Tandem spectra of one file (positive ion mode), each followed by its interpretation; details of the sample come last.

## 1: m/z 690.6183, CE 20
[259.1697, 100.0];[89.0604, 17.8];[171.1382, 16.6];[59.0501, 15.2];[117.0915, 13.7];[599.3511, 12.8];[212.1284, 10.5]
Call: C47H80NO2+; most likely C47H76O2 as [M+NH4]+. No structure assigned. Confidence 0.72. tR 122 s.
Peak formulas, by exact mass: 59.0501 = C3H7O+; 117.0915 = C6H13O2+; 171.1382 = C10H19O2+; 259.1697 = C17H23O2+
Chance of each structure for C47H76O2 [M+NH4]+: CCC=CCC=CCC=CCC=CCCCCCC(=O)OC1CCC2(C)C(=CCC3C2CCC2(C)C(C(C)CCC(C)C(C)C)CCC32)C1 (0.36); SE 29:1/18:4, CCC=CCC=CCC=CCC=CCCCCC(=O)OC1CCC2(C)C(=CCC3C2CCC2(C)C(C(C)CCC(CC)C(C)C)CCC32)C1 (0.13); none of these (0.51)

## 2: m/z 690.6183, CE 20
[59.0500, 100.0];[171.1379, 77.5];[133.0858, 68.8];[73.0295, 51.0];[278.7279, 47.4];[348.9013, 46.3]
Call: Best ion formula, uncertain: C47H80NO2+. A better scan would help confirm this. Confidence 0.73. tR 128 s.
Peak formulas, by exact mass: 59.0500 = C3H7O+; 73.0295 = C3H5O2+; 171.1379 = C10H19O2+
Chance of each structure for C47H76O2 [M+NH4]+: CCC=CCC=CCC=CCC=CCCCCCC(=O)OC1CCC2(C)C(=CCC3C2CCC2(C)C(C(C)CCC(C)C(C)C)CCC32)C1 (0.23); SE 29:1/18:4, CCC=CCC=CCC=CCC=CCCCCC(=O)OC1CCC2(C)C(=CCC3C2CCC2(C)C(C(C)CCC(CC)C(C)C)CCC32)C1 (0.08); none of these (0.69)

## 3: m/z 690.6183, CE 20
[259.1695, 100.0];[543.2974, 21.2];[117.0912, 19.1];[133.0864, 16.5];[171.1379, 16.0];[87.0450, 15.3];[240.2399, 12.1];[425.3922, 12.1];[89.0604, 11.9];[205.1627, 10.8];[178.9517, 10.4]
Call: C47H80NO2+; most likely C47H76O2 as [M+NH4]+. No structure assigned. Confidence 0.71. tR 120 s.
Peak formulas, by exact mass: 87.0450 = C4H7O2+; 117.0912 = C6H13O2+; 171.1379 = C10H19O2+; 259.1695 = C17H23O2+
Chance of each structure for C47H76O2 [M+NH4]+: CCC=CCC=CCC=CCC=CCCCCCC(=O)OC1CCC2(C)C(=CCC3C2CCC2(C)C(C(C)CCC(C)C(C)C)CCC32)C1 (0.36); SE 29:1/18:4, CCC=CCC=CCC=CCC=CCCCCC(=O)OC1CCC2(C)C(=CCC3C2CCC2(C)C(C(C)CCC(CC)C(C)C)CCC32)C1 (0.13); none of these (0.51)

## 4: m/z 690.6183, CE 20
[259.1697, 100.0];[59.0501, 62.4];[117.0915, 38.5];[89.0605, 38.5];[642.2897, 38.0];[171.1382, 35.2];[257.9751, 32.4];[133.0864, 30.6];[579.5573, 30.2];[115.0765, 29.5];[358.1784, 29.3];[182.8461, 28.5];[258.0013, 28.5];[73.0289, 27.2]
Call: Best ion formula, uncertain: C47H80NO2+. A better scan would help confirm this. Confidence 0.73. tR 126 s.
Peak formulas, by exact mass: 59.0501 = C3H7O+; 73.0289 = C3H5O2+; 115.0765 = C6H11O2+; 117.0915 = C6H13O2+; 171.1382 = C10H19O2+; 259.1697 = C17H23O2+
Chance of each structure for C47H76O2 [M+NH4]+: CCC=CCC=CCC=CCC=CCCCCCC(=O)OC1CCC2(C)C(=CCC3C2CCC2(C)C(C(C)CCC(C)C(C)C)CCC32)C1 (0.23); SE 29:1/18:4, CCC=CCC=CCC=CCC=CCCCCC(=O)OC1CCC2(C)C(=CCC3C2CCC2(C)C(C(C)CCC(CC)C(C)C)CCC32)C1 (0.08); none of these (0.69)

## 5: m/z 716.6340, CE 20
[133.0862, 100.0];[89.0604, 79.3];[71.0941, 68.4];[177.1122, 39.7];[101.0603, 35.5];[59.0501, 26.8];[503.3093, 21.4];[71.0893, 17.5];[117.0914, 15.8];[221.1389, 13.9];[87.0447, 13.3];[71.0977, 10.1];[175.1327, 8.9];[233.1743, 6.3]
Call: Best ion formula, uncertain: C42H86NO7+. This spectrum alone may not be enough to confirm it. Confidence 0.53. tR 122 s.
Peak formulas, by exact mass: 59.0501 = C3H7O+; 87.0447 = C4H7O2+; 101.0603 = C5H9O2+; 117.0914 = C6H13O2+

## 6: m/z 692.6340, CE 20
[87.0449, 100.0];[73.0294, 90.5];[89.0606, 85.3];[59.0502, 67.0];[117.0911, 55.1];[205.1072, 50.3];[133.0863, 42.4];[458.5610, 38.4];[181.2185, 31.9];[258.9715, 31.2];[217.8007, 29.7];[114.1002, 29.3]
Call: Probably CE 20:3, C47H78O2, as [M+NH4]+. A better scan would help confirm this. Confidence 0.71. tR 122 s.
Peak formulas, by exact mass: 59.0502 = C3H7O+; 73.0294 = C3H5O2+; 87.0449 = C4H7O2+; 117.0911 = C6H13O2+

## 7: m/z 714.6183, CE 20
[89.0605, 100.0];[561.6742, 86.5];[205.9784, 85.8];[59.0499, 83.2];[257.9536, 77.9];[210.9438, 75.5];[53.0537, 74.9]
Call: Best ion formula, uncertain: C47H81NNaO2+. This ion alone may not settle the call. Much of the strong signal is not assigned to this ion. tR 126 s.

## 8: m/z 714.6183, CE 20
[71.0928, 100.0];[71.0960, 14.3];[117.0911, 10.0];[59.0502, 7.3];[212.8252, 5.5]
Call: Best ion formula, uncertain: C47H81NNaO2+. This ion alone may not settle the call. Much of the strong signal is not assigned to this ion. tR 124 s.

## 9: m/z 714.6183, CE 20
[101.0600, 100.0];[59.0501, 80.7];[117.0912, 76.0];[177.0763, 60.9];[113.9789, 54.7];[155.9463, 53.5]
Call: Best ion formula, uncertain: C47H81NNaO2+. This ion alone may not settle the call. Confidence 0.60. tR 123 s.
Peak formulas, by exact mass: 59.0501 = C3H7O+; 101.0600 = C5H9O2+; 117.0912 = C6H13O2+

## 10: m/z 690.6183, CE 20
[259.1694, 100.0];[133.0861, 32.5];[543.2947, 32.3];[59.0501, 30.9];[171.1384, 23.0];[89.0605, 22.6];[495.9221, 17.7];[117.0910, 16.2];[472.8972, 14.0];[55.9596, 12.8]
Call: C47H80NO2+; most likely C47H76O2 as [M+NH4]+. No structure assigned. Confidence 0.74. tR 124 s.
Peak formulas, by exact mass: 59.0501 = C3H7O+; 117.0910 = C6H13O2+; 171.1384 = C10H19O2+; 259.1694 = C17H23O2+
Chance of each structure for C47H76O2 [M+NH4]+: CCC=CCC=CCC=CCC=CCCCCCC(=O)OC1CCC2(C)C(=CCC3C2CCC2(C)C(C(C)CCC(C)C(C)C)CCC32)C1 (0.36); SE 29:1/18:4, CCC=CCC=CCC=CCC=CCCCCC(=O)OC1CCC2(C)C(=CCC3C2CCC2(C)C(C(C)CCC(CC)C(C)C)CCC32)C1 (0.13); none of these (0.51)

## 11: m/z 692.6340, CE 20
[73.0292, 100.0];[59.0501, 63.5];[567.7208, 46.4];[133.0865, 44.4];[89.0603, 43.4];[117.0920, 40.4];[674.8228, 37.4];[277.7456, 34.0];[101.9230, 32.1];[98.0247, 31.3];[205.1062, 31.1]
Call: Best ion formula, uncertain: C47H82NO2+. A better scan would help confirm this. Confidence 0.74. tR 125 s.
Peak formulas, by exact mass: 59.0501 = C3H7O+; 73.0292 = C3H5O2+; 117.0920 = C6H13O2+

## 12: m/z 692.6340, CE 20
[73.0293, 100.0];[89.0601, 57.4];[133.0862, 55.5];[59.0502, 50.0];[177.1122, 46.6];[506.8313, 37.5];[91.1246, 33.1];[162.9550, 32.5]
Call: Best ion formula, uncertain: C47H82NO2+. Confidence 0.74. tR 127 s.
Peak formulas, by exact mass: 59.0502 = C3H7O+; 73.0293 = C3H5O2+

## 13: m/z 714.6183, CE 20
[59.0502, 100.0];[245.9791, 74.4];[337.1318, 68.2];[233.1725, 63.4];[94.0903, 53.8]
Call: Best ion formula, uncertain: C47H81NNaO2+. This ion alone may not settle the call. Much of the strong signal is not assigned to this ion. tR 121 s.

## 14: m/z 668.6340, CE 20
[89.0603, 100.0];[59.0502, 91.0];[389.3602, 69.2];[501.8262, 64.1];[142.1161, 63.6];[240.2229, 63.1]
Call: Best ion formula, uncertain: C45H82NO2+. Much of the strong signal is not assigned to this ion. tR 125 s.

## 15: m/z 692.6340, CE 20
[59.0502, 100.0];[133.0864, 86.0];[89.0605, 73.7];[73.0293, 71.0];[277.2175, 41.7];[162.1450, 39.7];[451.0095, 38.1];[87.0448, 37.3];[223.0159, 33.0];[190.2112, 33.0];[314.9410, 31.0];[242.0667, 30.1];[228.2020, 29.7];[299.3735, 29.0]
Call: Best ion formula, uncertain: C47H82NO2+. A better scan would help confirm this. tR 123 s.

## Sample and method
Organism or sample type: Homo sapiens
Mass spectrometer: Thermo Q Exactive Plus Orbitrap
Study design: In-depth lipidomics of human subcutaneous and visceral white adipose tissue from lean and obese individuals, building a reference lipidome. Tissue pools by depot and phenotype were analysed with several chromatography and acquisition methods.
Clinical group: obese
Material: adipose tissue
Sample metadata: depot location: Subcutaneous
Dataset: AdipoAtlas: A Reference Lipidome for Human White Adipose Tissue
